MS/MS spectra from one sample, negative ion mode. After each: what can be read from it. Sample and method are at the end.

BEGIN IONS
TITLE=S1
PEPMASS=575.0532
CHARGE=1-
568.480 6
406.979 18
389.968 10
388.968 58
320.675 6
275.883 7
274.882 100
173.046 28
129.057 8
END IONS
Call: Reads as inorganic or metal-containing ion. Confidence 0.80. RT = 5.8 min Energy setting: 30.

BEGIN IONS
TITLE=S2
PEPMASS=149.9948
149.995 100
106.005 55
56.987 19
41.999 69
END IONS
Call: Ion formula probably C5N3O3-. RT = 5.8 min Energy setting: 30.

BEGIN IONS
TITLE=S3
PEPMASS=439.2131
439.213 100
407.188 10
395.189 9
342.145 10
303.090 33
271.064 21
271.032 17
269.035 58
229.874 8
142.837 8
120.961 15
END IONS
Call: Ion formula probably C26H31O6-. A better scan would help confirm this. The spectrum may be mixed. RT = 5.8 min Energy setting: 30.

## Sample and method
Acquired on: Thermo Orbitrap Exploris 120
Study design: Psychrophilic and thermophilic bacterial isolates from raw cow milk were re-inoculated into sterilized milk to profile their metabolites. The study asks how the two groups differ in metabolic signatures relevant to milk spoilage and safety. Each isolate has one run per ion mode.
Method: negative ion mode
Group: thermophile
Material: sterilized milk culture
Strain: isolate CR2
Treatment: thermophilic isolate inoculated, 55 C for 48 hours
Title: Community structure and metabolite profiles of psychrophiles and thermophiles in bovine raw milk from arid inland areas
